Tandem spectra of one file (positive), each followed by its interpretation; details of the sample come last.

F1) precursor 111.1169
55.0542[999] "C4H7+ (loss of C4H8)", 61.9776[61], 66.0456[138], 69.0694[706] "C5H9+ (loss of C3H6)", 71.0455[134], 78.1105[41], 78.9705[42], 101.8494[41]
Ion formula C8H15+; adduct and structure open. A better scan would help confirm this. Retention 14.2 min.

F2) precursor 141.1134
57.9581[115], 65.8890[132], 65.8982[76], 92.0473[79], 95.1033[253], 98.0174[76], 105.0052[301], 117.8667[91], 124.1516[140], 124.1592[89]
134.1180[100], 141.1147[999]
Ion formula probably C6H13N4+. Retention 14.3 min.

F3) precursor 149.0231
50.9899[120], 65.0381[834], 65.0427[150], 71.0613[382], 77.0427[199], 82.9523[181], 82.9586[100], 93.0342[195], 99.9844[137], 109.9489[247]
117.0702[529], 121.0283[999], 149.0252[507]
Losses from the precursor: CO to 121.0283. No formula scored well. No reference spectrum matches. Retention 14.6 min.

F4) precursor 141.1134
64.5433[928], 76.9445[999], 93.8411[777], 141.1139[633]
Ion formula C6H13N4+; adduct and structure open. A better scan would help confirm this. Much of the strong signal is not assigned to this ion. Retention 14.8 min.

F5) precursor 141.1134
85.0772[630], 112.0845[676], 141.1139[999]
Ion formula C6H13N4+; adduct and structure open. A better scan would help confirm this. Retention 15.0 min.

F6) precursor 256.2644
57.0705[385] "C4H9+", 57.0774[169], 57.0828[61], 64.0472[44], 66.9009[87], 68.9689[42], 68.9773[39], 78.9004[89], 88.0753[275] "C4H10NO+", 88.0884[62]
92.1101[70], 92.1175[35], 93.0349[35], 118.8973[84], 256.2634[999] "C16H34NO+ (precursor)"
Ion formula probably C16H34NO+. Retention 15.0 min.

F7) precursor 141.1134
85.0766[999] "C4H9N2+ (loss of C2H4N2)", 109.1026[258], 121.0525[361]
C6H13N4+; most likely C6H12N4 as [M+H]+. No structure assigned. Retention 15.4 min.
Candidates for C6H12N4 [M+H]+, with the chance of each: Methenamine, C1N2CN3CN1CN(C2)C3: 0.49 | not listed: 0.51

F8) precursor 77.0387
50.0159[126] "C4H2+•", 51.0233[999] "C4H3+ (loss of C2H2)", 51.0319[126], 51.0441[40], 65.0381[158], 65.0482[46]
Ion formula probably C6H5+. Retention 15.9 min.

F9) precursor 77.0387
50.0155[195] "C4H2+•", 50.0278[49], 51.0238[999] "C4H3+ (loss of C2H2)", 51.0373[145], 53.1700[47], 65.0393[265]
Ion formula C6H5+; adduct and structure open. Retention 15.9 min.

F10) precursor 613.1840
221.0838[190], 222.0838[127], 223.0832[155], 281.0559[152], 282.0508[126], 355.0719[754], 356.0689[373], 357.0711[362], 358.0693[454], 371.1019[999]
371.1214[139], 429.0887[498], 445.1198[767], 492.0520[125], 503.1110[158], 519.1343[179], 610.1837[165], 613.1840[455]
Likely siloxane background ion. A better scan would help confirm this. Retention 17.0 min.

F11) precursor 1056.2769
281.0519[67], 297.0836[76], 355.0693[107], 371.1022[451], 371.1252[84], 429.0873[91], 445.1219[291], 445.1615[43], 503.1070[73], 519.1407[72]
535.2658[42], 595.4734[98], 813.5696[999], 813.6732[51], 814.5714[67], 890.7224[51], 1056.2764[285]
Likely siloxane background ion. A better scan would help confirm this. Retention 17.7 min.

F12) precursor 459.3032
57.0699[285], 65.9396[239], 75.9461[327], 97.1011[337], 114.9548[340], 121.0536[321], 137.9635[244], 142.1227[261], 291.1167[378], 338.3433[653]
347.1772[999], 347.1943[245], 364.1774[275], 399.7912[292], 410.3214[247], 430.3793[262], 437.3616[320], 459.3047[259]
No formula scored well. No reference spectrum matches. Retention 18.2 min.

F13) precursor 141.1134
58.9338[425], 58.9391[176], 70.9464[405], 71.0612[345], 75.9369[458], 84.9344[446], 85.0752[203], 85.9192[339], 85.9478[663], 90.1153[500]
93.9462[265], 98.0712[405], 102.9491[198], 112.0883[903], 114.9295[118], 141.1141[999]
No formula scored well. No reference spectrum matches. Retention 18.2 min.

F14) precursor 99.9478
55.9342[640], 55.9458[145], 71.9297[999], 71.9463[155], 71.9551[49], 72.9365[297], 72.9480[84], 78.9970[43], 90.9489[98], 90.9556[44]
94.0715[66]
Likely inorganic or metal-containing ion. Retention 18.4 min.

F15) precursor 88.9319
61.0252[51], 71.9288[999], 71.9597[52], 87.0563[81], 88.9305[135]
Likely inorganic or metal-containing ion. Retention 18.6 min.

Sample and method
Organism: Bacillus subtilis
Mass spectrometer: 6545 Q-TOF LC/MS
Preparation in this study: Culture extracts analysed by LC-MS/MS on an Agilent 6545 Q-TOF.
Run details: strain: NCIB 3610
Data set: Bacillus subtilis 3610 TTC induction preliminary results v1
Tags: Bacillus, Tetrazolium salt, Antagonism, Antimicrobial induction
